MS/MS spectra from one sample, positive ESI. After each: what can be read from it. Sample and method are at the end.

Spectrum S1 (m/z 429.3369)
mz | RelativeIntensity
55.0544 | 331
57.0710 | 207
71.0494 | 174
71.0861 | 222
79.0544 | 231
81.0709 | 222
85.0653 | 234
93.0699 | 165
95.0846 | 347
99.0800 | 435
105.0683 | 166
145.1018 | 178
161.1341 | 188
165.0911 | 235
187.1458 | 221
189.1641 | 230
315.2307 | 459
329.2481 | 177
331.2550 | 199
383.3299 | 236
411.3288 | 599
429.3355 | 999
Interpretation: The ion is C28H45O3+. Estimated probability 0.98.
Assigned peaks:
m/z 55.0544 C4H7+
m/z 71.0494 C4H7O+
m/z 71.0861 C5H11+
m/z 79.0544 C6H7+
m/z 85.0653 C5H9O+
m/z 93.0699 C7H9+
m/z 95.0846 C7H11+
m/z 99.0800 C6H11O+
m/z 145.1018 C11H13+
m/z 165.0911 C10H13O2+
m/z 189.1641 C14H21+
m/z 315.2307 C21H31O2+ (loss of C7H14O)
m/z 383.3299 C27H43O+ (loss of CH2O2)
m/z 429.3355 C28H45O3+ precursor

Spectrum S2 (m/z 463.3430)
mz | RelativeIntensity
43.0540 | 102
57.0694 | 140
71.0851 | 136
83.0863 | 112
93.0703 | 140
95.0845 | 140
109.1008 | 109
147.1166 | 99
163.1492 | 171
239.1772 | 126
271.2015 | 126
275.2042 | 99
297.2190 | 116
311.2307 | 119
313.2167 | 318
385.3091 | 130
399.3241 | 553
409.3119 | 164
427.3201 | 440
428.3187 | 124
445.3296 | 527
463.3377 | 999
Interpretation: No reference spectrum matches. No confident formula. Mass differences fit 2 H2O to 427.3201. Small ions: 147.1166 C11H15+, 109.1008 C8H13+, 71.0851 C5H11+, 57.0694 C4H9+, 43.0540 C3H7+.

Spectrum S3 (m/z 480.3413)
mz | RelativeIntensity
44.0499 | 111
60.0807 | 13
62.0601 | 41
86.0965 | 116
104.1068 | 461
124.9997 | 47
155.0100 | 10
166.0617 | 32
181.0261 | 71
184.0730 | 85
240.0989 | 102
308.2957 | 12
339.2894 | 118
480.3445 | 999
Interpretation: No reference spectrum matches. No confident formula. Small ions: 104.1068 C5H14NO+, 86.0965 C5H12N+, 62.0601 C2H8NO+.

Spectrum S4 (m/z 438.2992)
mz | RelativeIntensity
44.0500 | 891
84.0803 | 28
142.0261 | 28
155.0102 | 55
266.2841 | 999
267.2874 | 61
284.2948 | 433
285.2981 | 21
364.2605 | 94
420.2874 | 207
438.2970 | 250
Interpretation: Probably LPE O-16:1, C21H44NO6P, as [M+H]+. Estimated probability 0.75.
Assigned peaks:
m/z 44.0500 C2H6N+
m/z 155.0102 C3H8O5P+
m/z 266.2841 C18H36N+ (loss of C3H9O6P)
m/z 284.2948 C18H38NO+ (loss of C3H7O5P)
m/z 364.2605 C18H39NO4P+ (loss of C3H6O2)
m/z 420.2874 C21H43NO5P+ (loss of H2O)
m/z 438.2970 C21H45NO6P+ precursor

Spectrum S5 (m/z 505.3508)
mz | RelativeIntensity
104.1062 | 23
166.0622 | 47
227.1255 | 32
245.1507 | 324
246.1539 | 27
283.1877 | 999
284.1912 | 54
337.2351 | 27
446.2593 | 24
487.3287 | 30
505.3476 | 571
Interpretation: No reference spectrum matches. Tentative formulas, best first: C28H50NaO6+ (score 0.08, explains 57%).

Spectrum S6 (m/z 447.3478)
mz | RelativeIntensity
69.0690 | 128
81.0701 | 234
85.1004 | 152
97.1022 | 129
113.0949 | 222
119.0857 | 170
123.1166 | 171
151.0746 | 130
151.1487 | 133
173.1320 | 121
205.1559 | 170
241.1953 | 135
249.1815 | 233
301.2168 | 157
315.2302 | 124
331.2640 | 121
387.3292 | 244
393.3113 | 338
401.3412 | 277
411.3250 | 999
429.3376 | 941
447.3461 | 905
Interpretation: The ion is C28H47O4+.

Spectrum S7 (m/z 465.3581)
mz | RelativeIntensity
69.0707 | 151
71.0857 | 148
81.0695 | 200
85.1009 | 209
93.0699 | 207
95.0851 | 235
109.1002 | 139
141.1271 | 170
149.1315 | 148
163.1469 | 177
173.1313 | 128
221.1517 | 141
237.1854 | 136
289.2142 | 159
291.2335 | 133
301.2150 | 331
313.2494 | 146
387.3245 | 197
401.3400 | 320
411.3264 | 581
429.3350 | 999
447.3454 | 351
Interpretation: Best ion formula, uncertain: C28H49O5+. This scan alone may not settle the call. Estimated probability 0.86.
Assigned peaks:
m/z 69.0707 C5H9+
m/z 71.0857 C5H11+
m/z 81.0695 C6H9+
m/z 85.1009 C6H13+
m/z 93.0699 C7H9+
m/z 95.0851 C7H11+
m/z 109.1002 C8H13+
m/z 141.1271 C9H17O+
m/z 149.1315 C11H17+
m/z 163.1469 C12H19+
m/z 173.1313 C13H17+
m/z 237.1854 C15H25O2+
m/z 387.3245 C26H43O2+ (loss of C2H6O3)
m/z 401.3400 C27H45O2+ (loss of CH2O2 + H2O)
m/z 411.3264 C28H43O2+ (loss of 3 H2O)
m/z 429.3350 C28H45O3+ (loss of 2 H2O)
m/z 447.3454 C28H47O4+ (loss of H2O)

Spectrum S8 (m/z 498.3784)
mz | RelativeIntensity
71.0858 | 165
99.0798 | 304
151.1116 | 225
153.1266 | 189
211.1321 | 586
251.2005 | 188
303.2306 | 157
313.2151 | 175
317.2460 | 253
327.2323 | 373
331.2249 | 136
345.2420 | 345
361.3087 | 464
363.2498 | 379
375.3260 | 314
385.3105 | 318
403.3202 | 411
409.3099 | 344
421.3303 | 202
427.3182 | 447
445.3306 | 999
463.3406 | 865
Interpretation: Likely formula C28H48O6 ([M+NH4]+, ion C28H52NO6+). Estimated probability 0.82.
Assigned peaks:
m/z 71.0858 C5H11+
m/z 99.0798 C6H11O+
m/z 151.1116 C10H15O+
m/z 153.1266 C10H17O+
m/z 211.1321 C12H19O3+
m/z 251.2005 C16H27O2+
m/z 361.3087 C24H41O2+ (loss of C4H11NO4)
m/z 375.3260 C25H43O2+ (loss of C3H9NO4)
m/z 385.3105 C26H41O2+ (loss of C2H11NO4)
m/z 403.3202 C26H43O3+ (loss of C2H9NO3)
m/z 409.3099 C28H41O2+ (loss of H11NO4)
m/z 421.3303 C26H45O4+ (loss of C2H7NO2)
m/z 445.3306 C28H45O4+ (loss of 2 H2O + NH3)
m/z 463.3406 C28H47O5+ (loss of H2O + NH3)
Ranked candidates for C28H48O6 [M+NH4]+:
Brassinolide, CC(C)C(C)C(O)C(O)C(C)C1CCC2C3COC(=O)C4CC(O)C(O)CC4(C)C3CCC12C 12%
none of these 88%

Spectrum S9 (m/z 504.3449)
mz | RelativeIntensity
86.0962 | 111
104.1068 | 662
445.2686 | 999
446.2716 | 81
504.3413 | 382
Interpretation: Tentatively the lipid LPC O-16:0 (C24H52NO6P, [M+Na]+). Estimated probability 0.64.
Assigned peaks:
m/z 86.0962 C5H12N+
m/z 104.1068 C5H14NO+
m/z 445.2686 C21H43NaO6P+ (loss of C3H9N)
m/z 504.3413 C24H52NNaO6P+ precursor

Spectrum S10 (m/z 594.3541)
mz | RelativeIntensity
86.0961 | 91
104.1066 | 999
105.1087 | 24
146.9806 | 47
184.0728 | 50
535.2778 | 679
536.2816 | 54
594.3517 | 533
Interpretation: Tentatively the lipid LPC 22:4 (C30H54NO7P, [M+Na]+). Estimated probability 0.61.
Assigned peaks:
m/z 86.0961 C5H12N+
m/z 104.1066 C5H14NO+
m/z 146.9806 C2H5NaO4P+
m/z 535.2778 C27H45NaO7P+ (loss of C3H9N)
m/z 594.3517 C30H54NNaO7P+ precursor

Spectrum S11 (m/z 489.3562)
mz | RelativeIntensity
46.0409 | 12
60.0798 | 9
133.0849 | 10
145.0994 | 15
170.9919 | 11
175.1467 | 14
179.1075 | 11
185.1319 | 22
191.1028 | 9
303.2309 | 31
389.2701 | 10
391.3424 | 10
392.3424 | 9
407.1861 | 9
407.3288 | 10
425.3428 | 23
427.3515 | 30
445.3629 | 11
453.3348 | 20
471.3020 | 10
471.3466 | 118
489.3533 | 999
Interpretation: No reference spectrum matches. No confident formula. Mass differences fit 2 H2O to 453.3348.

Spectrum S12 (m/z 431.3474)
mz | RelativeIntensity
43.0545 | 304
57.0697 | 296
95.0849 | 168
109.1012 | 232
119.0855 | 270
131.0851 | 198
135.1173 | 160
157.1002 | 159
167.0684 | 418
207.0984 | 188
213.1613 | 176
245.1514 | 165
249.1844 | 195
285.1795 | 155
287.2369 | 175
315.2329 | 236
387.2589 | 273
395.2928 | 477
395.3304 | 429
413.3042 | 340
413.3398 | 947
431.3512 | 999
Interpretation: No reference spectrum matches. No confident formula. Small ions: 131.0851 C10H11+, 119.0855 C9H11+, 109.1012 C8H13+, 57.0697 C4H9+, 43.0545 C3H7+.

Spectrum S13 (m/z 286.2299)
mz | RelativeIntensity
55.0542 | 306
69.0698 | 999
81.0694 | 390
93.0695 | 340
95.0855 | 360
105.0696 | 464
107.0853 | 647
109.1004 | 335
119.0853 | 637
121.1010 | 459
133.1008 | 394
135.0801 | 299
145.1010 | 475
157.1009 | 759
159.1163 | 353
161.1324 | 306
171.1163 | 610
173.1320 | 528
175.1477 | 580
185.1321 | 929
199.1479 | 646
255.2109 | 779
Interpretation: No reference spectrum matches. No confident formula. Small ions: 95.0855 C7H11+, 81.0694 C6H9+, 69.0698 C5H9+, 55.0542 C4H7+.

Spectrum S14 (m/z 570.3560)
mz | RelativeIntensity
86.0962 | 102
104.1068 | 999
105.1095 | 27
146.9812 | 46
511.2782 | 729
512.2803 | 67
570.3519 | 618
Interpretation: Tentatively the lipid LPC 20:2 (C28H54NO7P, [M+Na]+). Estimated probability 0.54.
Assigned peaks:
m/z 86.0962 C5H12N+
m/z 104.1068 C5H14NO+
m/z 146.9812 C2H5NaO4P+
m/z 511.2782 C25H45NaO7P+ (loss of C3H9N)
m/z 570.3519 C28H54NNaO7P+ precursor

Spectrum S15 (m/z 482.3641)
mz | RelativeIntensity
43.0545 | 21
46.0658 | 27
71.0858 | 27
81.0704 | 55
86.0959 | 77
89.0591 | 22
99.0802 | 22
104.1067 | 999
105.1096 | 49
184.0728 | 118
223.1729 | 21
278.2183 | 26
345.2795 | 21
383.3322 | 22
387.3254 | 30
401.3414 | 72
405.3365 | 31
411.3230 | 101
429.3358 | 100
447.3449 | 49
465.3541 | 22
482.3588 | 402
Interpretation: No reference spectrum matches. Tentative formulas, best first: C31H48NO3+ (score 0.76, explains 54%). Under C31H48NO3+: fragments: 429.3358 C28H45O3+, 401.3414 C27H45O2+, 104.1067 C5H14NO+, 86.0959 C5H12N+, 81.0704 C6H9+.

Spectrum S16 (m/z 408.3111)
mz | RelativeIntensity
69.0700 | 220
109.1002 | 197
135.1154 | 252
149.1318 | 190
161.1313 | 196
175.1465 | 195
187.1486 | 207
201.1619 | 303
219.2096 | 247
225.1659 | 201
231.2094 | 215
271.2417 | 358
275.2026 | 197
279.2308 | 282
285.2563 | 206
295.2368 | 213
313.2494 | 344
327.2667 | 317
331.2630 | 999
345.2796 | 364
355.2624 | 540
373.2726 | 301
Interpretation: Best ion formula, uncertain: C24H42NO4+. Estimated probability 0.80.
Assigned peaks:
m/z 69.0700 C5H9+
m/z 109.1002 C8H13+
m/z 149.1318 C11H17+
m/z 161.1313 C12H17+
m/z 187.1486 C14H19+
m/z 219.2096 C16H27+ (loss of C8H15NO4)
m/z 231.2094 C17H27+ (loss of C7H15NO4)
m/z 271.2417 C20H31+ (loss of C4H11NO4)
m/z 279.2308 C18H31O2+ (loss of C6H11NO2)
m/z 285.2563 C21H33+ (loss of C3H9NO4)
m/z 331.2630 C22H35O2+ (loss of C2H7NO2)
m/z 355.2624 C24H35O2+ (loss of 2 H2O + NH3)
m/z 373.2726 C24H37O3+ (loss of H2O + NH3)
Ranked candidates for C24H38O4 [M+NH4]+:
Larixyl acetate, C=CC(C)(CCC1C(=C)CC(OC(C)=O)C2C(C)(C)CCCC12C)OC(C)=O 4%
CC(CCC(=O)O)C1CCC2C3CC(=O)C4CC(O)CCC4(C)C3CCC12C 4%
Agathadiol diacetate, C=C1CCC2C(C)(COC(C)=O)CCCC2(C)C1CCC(C)=CCOC(C)=O 3%
none of these 89%

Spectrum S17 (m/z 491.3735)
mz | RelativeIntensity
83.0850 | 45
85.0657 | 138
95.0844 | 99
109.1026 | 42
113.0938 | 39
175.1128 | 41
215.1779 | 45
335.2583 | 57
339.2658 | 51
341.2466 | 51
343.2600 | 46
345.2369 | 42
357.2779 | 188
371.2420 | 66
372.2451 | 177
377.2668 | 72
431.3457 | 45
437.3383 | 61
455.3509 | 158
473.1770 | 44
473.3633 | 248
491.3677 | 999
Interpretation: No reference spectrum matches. No confident formula. Mass differences fit 2 H2O to 455.3509. Small ions: 83.0850 C6H11+.

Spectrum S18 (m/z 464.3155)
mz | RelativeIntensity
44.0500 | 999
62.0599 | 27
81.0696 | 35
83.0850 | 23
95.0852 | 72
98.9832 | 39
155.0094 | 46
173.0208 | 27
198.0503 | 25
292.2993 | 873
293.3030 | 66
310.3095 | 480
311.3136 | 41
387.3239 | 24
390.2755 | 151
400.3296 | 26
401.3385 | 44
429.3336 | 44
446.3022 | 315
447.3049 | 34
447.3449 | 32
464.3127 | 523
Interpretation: Probably LPE O-18:2, C23H46NO6P, as [M+H]+. Estimated probability 0.80.
Assigned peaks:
m/z 44.0500 C2H6N+
m/z 95.0852 C7H11+
m/z 155.0094 C3H8O5P+
m/z 292.2993 C20H38N+ (loss of C3H9O6P)
m/z 310.3095 C20H40NO+ (loss of C3H7O5P)
m/z 390.2755 C20H41NO4P+ (loss of C3H6O2)
m/z 446.3022 C23H45NO5P+ (loss of H2O)
m/z 464.3127 C23H47NO6P+ precursor

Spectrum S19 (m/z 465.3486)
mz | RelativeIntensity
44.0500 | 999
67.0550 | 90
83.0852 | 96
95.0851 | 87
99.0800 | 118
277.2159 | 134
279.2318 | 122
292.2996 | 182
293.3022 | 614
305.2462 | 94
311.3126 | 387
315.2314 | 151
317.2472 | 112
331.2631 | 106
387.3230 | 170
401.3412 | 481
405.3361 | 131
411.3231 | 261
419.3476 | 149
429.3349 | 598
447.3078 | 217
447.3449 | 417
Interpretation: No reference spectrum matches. No confident formula. Small ions: 99.0800 C6H11O+, 95.0851 C7H11+, 83.0852 C6H11+.

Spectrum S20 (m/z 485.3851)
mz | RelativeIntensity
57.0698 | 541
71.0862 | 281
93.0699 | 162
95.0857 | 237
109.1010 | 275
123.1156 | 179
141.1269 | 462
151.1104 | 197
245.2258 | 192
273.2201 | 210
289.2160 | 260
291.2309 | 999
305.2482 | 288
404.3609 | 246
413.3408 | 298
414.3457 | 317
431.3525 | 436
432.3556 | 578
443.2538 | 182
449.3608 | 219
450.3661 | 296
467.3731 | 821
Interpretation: Best ion formula, uncertain: C28H53O6+. Another ion of the same compound would help confirm this. Estimated probability 0.85.
Assigned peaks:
m/z 57.0698 C4H9+
m/z 71.0862 C5H11+
m/z 93.0699 C7H9+
m/z 95.0857 C7H11+
m/z 109.1010 C8H13+
m/z 141.1269 C9H17O+
m/z 245.2258 C18H29+
m/z 413.3408 C28H45O2+ (loss of H8O4)
m/z 431.3525 C28H47O3+ (loss of 3 H2O)
m/z 449.3608 C28H49O4+ (loss of 2 H2O)
m/z 467.3731 C28H51O5+ (loss of H2O)

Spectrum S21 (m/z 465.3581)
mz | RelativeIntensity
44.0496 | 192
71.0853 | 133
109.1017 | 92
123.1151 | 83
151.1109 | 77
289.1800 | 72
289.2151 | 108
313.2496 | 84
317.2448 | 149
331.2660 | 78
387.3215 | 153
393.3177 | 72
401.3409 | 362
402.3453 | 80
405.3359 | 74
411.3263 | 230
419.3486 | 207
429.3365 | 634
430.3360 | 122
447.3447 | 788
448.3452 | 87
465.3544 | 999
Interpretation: The ion is C28H49O5+.

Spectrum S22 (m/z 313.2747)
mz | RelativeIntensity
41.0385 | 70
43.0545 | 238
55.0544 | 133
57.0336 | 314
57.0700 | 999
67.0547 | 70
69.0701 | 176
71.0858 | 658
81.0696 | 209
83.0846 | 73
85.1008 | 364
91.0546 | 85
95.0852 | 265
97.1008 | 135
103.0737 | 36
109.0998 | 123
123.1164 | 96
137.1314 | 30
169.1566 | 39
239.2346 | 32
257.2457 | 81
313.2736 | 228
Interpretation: Probably MG 16:0, C19H38O4, as [M+H-H2O]+. Estimated probability 0.82.
Assigned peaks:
m/z 41.0385 C3H5+
m/z 43.0545 C3H7+
m/z 55.0544 C4H7+
m/z 57.0336 C3H5O+
m/z 57.0700 C4H9+
m/z 67.0547 C5H7+
m/z 69.0701 C5H9+
m/z 71.0858 C5H11+
m/z 81.0696 C6H9+
m/z 83.0846 C6H11+
m/z 85.1008 C6H13+
m/z 91.0546 C7H7+
m/z 95.0852 C7H11+
m/z 97.1008 C7H13+
m/z 123.1164 C9H15+ (loss of C10H22O3)
m/z 313.2736 C19H37O3+ precursor

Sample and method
Organism or sample type: Homo sapiens
Mass spectrometer: 6545 Q-TOF LC/MS
Study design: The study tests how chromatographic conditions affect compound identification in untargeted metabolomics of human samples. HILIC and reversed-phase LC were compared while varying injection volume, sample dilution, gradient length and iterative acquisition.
This injection: dose: 15 uL injection
Title: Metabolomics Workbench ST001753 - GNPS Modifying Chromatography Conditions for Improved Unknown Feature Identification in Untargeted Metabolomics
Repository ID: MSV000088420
